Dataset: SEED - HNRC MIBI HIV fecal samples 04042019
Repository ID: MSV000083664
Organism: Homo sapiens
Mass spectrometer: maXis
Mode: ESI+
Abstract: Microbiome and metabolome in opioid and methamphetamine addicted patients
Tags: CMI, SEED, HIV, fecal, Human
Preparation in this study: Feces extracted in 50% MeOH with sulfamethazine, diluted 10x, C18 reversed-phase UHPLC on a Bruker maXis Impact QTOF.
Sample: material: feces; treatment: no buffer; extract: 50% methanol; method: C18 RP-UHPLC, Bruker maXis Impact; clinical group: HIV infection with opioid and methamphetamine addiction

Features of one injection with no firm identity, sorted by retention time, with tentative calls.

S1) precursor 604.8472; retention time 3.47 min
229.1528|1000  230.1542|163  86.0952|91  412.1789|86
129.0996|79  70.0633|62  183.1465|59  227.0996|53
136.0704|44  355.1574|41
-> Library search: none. No formula scored well. Fragments with one fitting formula: 86.0952 C5H12N+, 70.0633 C4H8N+.

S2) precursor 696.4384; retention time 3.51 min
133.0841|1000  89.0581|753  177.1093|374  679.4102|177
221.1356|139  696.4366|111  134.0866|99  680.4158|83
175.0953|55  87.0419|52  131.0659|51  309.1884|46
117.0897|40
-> Tentatively HO-PEG15-OH, OCCOCCOCCOCCOCCOCCOCCOCCOCCOCCOCCOCCOCCOCCOCCO (C30H62O16, [M+NH4]+). A better scan would help confirm this.
Ranked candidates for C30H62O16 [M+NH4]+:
  HO-PEG15-OH, OCCOCCOCCOCCOCCOCCOCCOCCOCCOCCOCCOCCOCCOCCOCCO 0.58
  none of these 0.42
Peak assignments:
  696.4366 C30H66NO16+ precursor
  679.4102 C30H63O16+ loss of NH3
  309.1884 C14H29O7+
  221.1356 C10H21O5+
  177.1093 C8H17O4+
  175.0953 C8H15O4+
  133.0841 C6H13O3+
  117.0897 C6H13O2+
  89.0581 C4H9O2+
  87.0419 C4H7O2+

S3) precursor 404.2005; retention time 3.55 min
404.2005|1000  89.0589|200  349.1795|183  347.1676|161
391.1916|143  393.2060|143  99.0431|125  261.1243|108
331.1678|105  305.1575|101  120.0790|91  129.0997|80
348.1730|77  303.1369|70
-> Ion formula probably C20H31NNaO6+. This ion alone may not settle the call.
Peak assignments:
  404.2005 C20H31NNaO6+ precursor
  120.0790 C8H10N+
  99.0431 C5H7O2+
  89.0589 C4H9O2+

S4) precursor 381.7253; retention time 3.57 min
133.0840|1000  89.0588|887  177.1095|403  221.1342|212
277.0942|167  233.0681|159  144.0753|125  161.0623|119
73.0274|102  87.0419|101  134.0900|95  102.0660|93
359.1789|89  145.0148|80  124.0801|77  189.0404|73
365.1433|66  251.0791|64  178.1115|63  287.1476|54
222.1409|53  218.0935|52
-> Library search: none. No formula scored well. Fragments with one fitting formula: 89.0588 C4H9O2+, 87.0419 C4H7O2+, 73.0274 C3H5O2+. Commonly read as 89.0588 (polyethylene glycol unit), though other structures fit.

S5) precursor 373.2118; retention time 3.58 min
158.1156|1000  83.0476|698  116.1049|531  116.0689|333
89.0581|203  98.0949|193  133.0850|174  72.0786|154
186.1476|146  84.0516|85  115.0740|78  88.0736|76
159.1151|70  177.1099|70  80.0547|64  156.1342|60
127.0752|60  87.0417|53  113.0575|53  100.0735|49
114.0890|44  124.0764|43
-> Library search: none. No formula scored well. Fragments with one fitting formula: 127.0752 C7H11O2+, 116.0689 C5H10NO2+, 98.0949 C6H12N+, 89.0581 C4H9O2+, 88.0736 C4H10NO+, 87.0417 C4H7O2+, 72.0786 C4H10N+. Commonly read as 89.0581 (polyethylene glycol unit), though other structures fit.

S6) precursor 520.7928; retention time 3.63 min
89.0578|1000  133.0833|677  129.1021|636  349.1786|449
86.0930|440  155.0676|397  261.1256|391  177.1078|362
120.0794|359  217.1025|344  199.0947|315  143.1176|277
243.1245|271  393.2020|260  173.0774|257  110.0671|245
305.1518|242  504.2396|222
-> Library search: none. No formula scored well. Fragments with one fitting formula: 143.1176 C7H15N2O+, 129.1021 C6H13N2O+, 89.0578 C4H9O2+. Commonly read as 89.0578 (polyethylene glycol unit), though other structures fit.

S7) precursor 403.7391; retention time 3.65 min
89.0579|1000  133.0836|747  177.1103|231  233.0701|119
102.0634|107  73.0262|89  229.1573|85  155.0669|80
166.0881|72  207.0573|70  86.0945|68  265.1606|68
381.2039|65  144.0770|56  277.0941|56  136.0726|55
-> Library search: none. No formula scored well. Fragments with one fitting formula: 102.0634 C3H8N3O+, 89.0579 C4H9O2+, 86.0945 C5H12N+, 73.0262 C3H5O2+. Commonly read as 89.0579 (polyethylene glycol unit), though other structures fit.

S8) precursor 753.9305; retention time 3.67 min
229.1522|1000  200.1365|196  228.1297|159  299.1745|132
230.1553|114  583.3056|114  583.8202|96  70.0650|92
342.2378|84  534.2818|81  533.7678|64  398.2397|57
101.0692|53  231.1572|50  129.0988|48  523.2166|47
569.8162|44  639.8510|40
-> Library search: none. No formula scored well. Fragments with one fitting formula: 101.0692 C4H9N2O+, 70.0650 C4H8N+.

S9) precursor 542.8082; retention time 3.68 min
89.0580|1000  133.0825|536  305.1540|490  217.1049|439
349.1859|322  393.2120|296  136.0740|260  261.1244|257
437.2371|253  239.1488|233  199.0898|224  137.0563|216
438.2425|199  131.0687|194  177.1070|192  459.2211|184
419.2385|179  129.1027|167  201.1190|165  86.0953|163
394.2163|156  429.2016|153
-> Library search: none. No formula scored well. Fragments with one fitting formula: 89.0580 C4H9O2+, 86.0953 C5H12N+. Commonly read as 89.0580 (polyethylene glycol unit), 86.0953 (leucine or isoleucine immonium), though other structures fit.

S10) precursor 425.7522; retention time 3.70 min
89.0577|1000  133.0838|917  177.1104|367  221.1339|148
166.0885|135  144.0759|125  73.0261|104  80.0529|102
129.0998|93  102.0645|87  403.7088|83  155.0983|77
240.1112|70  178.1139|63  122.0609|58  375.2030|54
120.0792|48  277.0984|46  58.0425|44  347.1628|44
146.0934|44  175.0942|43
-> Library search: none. No formula scored well. Fragments with one fitting formula: 89.0577 C4H9O2+, 73.0261 C3H5O2+. Commonly read as 89.0577 (polyethylene glycol unit), though other structures fit.

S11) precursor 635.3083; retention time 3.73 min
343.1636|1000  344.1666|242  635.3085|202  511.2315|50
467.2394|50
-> Ion formula probably C34H43N4O8+. A better scan would help confirm this.
Peak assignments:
  511.2315 C29H35O8+

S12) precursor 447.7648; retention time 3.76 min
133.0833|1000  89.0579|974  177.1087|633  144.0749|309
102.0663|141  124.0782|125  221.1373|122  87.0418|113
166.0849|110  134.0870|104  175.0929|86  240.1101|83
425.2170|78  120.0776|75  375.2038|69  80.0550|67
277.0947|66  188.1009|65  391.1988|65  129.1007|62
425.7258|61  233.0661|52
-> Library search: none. No formula scored well. Fragments with one fitting formula: 89.0579 C4H9O2+, 87.0418 C4H7O2+. Commonly read as 89.0579 (polyethylene glycol unit), though other structures fit.

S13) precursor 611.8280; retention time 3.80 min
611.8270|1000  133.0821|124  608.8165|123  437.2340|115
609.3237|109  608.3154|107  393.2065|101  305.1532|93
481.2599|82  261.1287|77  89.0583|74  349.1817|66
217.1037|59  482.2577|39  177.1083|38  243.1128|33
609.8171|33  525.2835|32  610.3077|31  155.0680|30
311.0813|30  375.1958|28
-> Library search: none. No formula scored well. Fragments with one fitting formula: 89.0583 C4H9O2+. Commonly read as 89.0583 (polyethylene glycol unit), though other structures fit.

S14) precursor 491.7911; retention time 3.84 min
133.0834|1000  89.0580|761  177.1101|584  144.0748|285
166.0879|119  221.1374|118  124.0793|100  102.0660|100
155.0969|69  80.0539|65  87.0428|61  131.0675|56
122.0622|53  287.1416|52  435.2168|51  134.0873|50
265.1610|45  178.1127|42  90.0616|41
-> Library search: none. No formula scored well. Fragments with one fitting formula: 89.0580 C4H9O2+, 87.0428 C4H7O2+. Commonly read as 89.0580 (polyethylene glycol unit), though other structures fit.

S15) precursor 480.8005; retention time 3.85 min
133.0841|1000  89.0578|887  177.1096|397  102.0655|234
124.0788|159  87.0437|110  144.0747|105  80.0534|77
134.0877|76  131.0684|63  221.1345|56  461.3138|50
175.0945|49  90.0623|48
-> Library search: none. No formula scored well. Fragments with one fitting formula: 89.0578 C4H9O2+, 87.0437 C4H7O2+. Commonly read as 89.0578 (polyethylene glycol unit), though other structures fit.

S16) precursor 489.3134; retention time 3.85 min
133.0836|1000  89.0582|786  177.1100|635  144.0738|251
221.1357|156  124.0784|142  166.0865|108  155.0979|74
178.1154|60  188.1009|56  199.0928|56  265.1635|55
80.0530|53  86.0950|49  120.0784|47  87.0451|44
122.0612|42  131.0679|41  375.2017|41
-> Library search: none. No formula scored well. Fragments with one fitting formula: 144.0738 C5H10N3O2+, 89.0582 C4H9O2+. Commonly read as 89.0582 (polyethylene glycol unit), though other structures fit.

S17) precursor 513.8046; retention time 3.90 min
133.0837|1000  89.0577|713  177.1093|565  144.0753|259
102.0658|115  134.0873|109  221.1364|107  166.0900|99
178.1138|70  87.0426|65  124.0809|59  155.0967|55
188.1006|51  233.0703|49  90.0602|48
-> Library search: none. No formula scored well. Fragments with one fitting formula: 89.0577 C4H9O2+, 87.0426 C4H7O2+. Commonly read as 89.0577 (polyethylene glycol unit), though other structures fit.

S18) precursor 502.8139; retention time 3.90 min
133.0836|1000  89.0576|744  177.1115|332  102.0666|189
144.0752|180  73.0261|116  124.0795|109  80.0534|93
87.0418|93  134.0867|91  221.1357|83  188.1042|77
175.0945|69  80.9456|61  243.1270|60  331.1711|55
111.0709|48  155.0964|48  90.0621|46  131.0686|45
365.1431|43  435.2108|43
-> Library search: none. No formula scored well. Fragments with one fitting formula: 89.0576 C4H9O2+, 87.0418 C4H7O2+, 73.0261 C3H5O2+. Commonly read as 89.0576 (polyethylene glycol unit), though other structures fit.

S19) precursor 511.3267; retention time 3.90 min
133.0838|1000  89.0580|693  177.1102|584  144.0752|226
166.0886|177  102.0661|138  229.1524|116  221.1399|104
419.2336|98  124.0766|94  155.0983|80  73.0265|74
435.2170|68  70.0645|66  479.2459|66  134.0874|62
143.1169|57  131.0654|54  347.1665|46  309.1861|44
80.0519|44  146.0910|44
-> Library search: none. No formula scored well. Fragments with one fitting formula: 89.0580 C4H9O2+, 73.0265 C3H5O2+, 70.0645 C4H8N+. Commonly read as 89.0580 (polyethylene glycol unit), though other structures fit.

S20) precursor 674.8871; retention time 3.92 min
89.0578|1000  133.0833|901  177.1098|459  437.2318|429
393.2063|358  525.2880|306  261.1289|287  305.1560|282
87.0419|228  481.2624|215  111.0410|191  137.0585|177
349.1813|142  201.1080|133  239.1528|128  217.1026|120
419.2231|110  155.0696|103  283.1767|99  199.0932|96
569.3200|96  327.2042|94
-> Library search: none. No formula scored well. Fragments with one fitting formula: 89.0578 C4H9O2+, 87.0419 C4H7O2+. Commonly read as 89.0578 (polyethylene glycol unit), though other structures fit.

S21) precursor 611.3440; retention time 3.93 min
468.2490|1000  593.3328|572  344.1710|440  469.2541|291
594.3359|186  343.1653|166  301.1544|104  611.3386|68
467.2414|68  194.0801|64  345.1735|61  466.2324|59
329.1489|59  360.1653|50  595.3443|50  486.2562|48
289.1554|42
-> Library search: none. Candidate ion formulas, none certain: C38H47N2O5+ 0.27. Losses from the precursor: H2O to 593.3328.

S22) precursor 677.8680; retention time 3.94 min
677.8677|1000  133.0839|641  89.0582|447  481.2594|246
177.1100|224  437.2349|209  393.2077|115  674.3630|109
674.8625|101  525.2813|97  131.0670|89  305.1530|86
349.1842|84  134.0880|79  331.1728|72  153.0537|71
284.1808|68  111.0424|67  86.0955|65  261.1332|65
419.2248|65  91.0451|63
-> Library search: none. No formula scored well. Fragments with one fitting formula: 89.0582 C4H9O2+, 86.0955 C5H12N+. Commonly read as 89.0582 (polyethylene glycol unit), though other structures fit.
